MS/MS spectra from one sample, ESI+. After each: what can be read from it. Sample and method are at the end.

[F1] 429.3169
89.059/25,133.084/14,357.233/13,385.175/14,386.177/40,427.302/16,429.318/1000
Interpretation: Tentative composition C22H46NaO6+. This scan alone may not settle the call. Retention 430 s.

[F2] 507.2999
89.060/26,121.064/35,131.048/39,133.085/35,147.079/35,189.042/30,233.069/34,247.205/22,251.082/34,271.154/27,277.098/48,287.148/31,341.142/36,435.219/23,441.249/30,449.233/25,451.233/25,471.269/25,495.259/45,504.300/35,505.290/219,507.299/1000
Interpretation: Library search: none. No confident formula. Precursor loses C4H8 to 451.233. Fragments with one fitting formula: 89.060 C4H9O2+. Retention 417 s.

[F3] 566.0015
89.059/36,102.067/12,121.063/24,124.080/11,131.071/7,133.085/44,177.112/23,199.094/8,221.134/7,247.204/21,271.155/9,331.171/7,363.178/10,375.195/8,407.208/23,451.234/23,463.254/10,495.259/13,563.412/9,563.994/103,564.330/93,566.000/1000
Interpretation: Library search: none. No confident formula. Fragments with one fitting formula: 89.059 C4H9O2+. Possible markers: 89.059 (polyethylene glycol unit). Retention 413 s.

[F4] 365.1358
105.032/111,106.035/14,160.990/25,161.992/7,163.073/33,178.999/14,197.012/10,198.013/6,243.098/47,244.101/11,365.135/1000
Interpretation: Tentatively Di(propylene glycol) dibenzoate, CC(COCC(C)OC(=O)c1ccccc1)OC(=O)c1ccccc1 (C20H22O5, [M+Na]+). Class: Benzene and substituted derivatives. Estimated probability 0.54. Retention 406 s.
Chance of each structure for C20H22O5 [M+Na]+: Di(propylene glycol) dibenzoate, CC(COCC(C)OC(=O)c1ccccc1)OC(=O)c1ccccc1: 54%; 2-(2-benzoyloxypropoxy)propyl benzoate, CC(COC(=O)c1ccccc1)OCC(C)OC(=O)c1ccccc1: 16%; 2-(1-benzoyloxypropan-2-yloxy)propyl benzoate, CC(COC(=O)c1ccccc1)OC(C)COC(=O)c1ccccc1: 7%; none of these: 23%

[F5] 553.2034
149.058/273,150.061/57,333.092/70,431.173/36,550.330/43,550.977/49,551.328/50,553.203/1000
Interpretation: Likely formula C28H34O10 ([M+Na]+, ion C28H34NaO10+). Estimated probability 0.72. Retention 404 s.
Chance of each structure for C28H34O10 [M+Na]+: bis[2-(2-benzoyloxyethoxy)ethyl] hexanedioate, O=C(CCCCC(=O)OCCOCCOC(=O)c1ccccc1)OCCOCCOC(=O)c1ccccc1: 30%; none of these: 70%

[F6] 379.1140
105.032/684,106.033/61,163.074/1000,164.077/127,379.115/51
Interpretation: Likely formula C20H20O6 ([M+Na]+, ion C20H20NaO6+). Class: Benzene and substituted derivatives. Estimated probability 0.81. Retention 400 s.
Chance of each structure for C20H20O6 [M+Na]+: CC(COC(=O)C(C)OC(=O)c1ccccc1)OC(=O)c1ccccc1 (in silico): 6%; CC(COC(=O)c1ccccc1)OC(=O)C(C)OC(=O)c1ccccc1 (in silico): 4%; none of these: 90%

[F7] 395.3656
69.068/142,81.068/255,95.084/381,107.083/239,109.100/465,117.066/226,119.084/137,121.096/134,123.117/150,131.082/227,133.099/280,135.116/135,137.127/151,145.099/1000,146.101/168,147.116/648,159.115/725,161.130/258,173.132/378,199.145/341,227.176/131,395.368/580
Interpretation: Ion formula C29H47+; adduct and structure open. This scan alone may not settle the call. Some main peaks are unassigned, so the spectrum may be mixed. Retention 466 s.

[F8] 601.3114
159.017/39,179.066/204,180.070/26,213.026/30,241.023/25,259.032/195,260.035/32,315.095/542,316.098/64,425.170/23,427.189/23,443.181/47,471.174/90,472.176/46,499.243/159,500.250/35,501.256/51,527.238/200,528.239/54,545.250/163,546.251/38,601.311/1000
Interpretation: Likely formula C28H51O10P ([M+Na]+, ion C28H51NaO10P+). Estimated probability 0.85. Retention 496 s.

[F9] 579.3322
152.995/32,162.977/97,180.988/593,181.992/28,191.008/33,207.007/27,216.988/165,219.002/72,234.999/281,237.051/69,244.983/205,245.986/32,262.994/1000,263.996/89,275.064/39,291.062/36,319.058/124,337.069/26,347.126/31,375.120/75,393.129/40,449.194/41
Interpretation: Likely formula C28H51O10P ([M+H]+, ion C28H52O10P+). This scan alone may not settle the call. Estimated probability 0.79. Retention 495 s.
Chance of each structure for C28H51O10P [M+H]+: CCCCOC(=O)CC(C(=O)OCCCC)P(=O)(OCCCC)C(CC(=O)OCCCC)C(=O)OCCCC (in silico): 13%; none of these: 87%

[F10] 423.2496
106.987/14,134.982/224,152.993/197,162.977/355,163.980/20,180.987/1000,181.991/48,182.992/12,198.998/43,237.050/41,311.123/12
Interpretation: Tentative composition C20H40O7P+. Another ion of the same compound would help confirm this. Some main peaks are unassigned, so the spectrum may be mixed. Retention 450 s.

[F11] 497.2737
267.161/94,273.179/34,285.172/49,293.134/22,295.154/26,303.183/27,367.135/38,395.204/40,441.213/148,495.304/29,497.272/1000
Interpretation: Tentatively Lunacalcipol, C=C1C(=CC=C2CCCC3(C)C(C(C)CC=CS(=O)(=O)C(C)(C)C)=CCC23)CC(O)CC1O (C28H42O4S, [M+Na]+). This scan alone may not settle the call. Estimated probability 0.51. Retention 463 s.
Chance of each structure for C28H42O4S [M+Na]+: Lunacalcipol, C=C1C(=CC=C2CCCC3(C)C(C(C)CC=CS(=O)(=O)C(C)(C)C)=CCC23)CC(O)CC1O: 51%; none of these: 49%

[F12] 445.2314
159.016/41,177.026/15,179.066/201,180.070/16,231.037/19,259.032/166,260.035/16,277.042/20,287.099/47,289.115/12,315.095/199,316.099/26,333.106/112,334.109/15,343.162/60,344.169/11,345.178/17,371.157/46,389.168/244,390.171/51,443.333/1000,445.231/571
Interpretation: Tentative composition C20H39NaO7P+. Retention 450 s.

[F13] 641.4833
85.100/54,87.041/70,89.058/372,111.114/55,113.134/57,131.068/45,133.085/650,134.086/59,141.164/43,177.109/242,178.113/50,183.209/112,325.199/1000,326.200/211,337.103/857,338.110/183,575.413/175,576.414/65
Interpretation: Likely formula C33H68O11 ([M+H]+, ion C33H69O11+). Class: Organooxygen compounds. Estimated probability 0.90. Retention 447 s.
Chance of each structure for C33H68O11 [M+H]+: C13-Alcohol-10-ethoxylate, CCCCCCCCCCCCCOCCOCCOCCOCCOCCOCCOCCOCCOCCOCCO: 30%; none of these: 70%

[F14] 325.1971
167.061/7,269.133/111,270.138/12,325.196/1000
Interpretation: Tentative composition C25H25+. Possibly formed in the source. Estimated probability 0.76. Retention 448 s.

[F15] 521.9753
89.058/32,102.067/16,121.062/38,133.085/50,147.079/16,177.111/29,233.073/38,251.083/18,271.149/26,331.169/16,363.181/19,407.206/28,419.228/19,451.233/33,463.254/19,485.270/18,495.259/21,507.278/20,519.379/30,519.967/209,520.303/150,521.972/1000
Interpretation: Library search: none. No confident formula. Fragments with one fitting formula: 89.058 C4H9O2+. Possible markers: 89.058 (polyethylene glycol unit). Retention 415 s.

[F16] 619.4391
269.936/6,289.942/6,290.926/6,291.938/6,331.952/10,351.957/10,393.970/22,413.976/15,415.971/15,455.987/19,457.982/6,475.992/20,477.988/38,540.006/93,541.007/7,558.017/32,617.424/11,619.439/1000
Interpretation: Tentative composition C31H64NaO10+. Another ion of the same compound would help confirm this. Retention 435 s.

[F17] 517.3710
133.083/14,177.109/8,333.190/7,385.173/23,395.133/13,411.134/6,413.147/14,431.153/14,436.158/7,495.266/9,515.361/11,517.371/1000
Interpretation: Tentative composition C26H54NaO8+. Retention 428 s.

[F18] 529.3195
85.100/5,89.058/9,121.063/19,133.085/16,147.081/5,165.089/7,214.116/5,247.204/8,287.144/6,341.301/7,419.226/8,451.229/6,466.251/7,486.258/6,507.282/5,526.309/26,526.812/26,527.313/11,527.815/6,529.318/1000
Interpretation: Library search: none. No confident formula. Fragments with one fitting formula: 89.058 C4H9O2+, 85.100 C6H13+. Possible markers: 89.058 (polyethylene glycol unit). Retention 421 s.

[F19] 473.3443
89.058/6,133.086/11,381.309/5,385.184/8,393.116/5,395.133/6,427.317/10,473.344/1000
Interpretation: Tentative composition C24H50NaO7+. This scan alone may not settle the call. Retention 427 s.

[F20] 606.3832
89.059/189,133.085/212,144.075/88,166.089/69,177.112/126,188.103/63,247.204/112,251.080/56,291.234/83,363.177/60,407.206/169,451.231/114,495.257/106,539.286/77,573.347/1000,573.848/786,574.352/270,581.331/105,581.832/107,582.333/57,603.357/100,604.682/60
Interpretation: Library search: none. No confident formula. Fragments with one fitting formula: 144.075 C5H10N3O2+, 89.059 C4H9O2+. Possible markers: 89.059 (polyethylene glycol unit). Retention 420 s.

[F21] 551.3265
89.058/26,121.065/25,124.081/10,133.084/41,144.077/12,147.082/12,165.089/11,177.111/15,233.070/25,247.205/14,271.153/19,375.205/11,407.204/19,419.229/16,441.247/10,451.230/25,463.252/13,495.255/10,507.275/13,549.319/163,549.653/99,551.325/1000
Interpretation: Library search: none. No confident formula. Fragments with one fitting formula: 89.058 C4H9O2+. Possible markers: 89.058 (polyethylene glycol unit). Retention 414 s.

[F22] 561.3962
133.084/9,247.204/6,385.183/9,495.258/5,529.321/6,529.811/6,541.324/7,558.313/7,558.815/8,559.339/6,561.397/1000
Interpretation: Tentative composition C28H58NaO9+. This scan alone may not settle the call. Retention 426 s.

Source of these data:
Organism: Homo sapiens
Instrument: maXis
Treatment: after probiotic supplement
Method: C18 RP-UHPLC, positive, Bruker maXis Impact
Clinical group: pregnant
Material: vaginal swab
Data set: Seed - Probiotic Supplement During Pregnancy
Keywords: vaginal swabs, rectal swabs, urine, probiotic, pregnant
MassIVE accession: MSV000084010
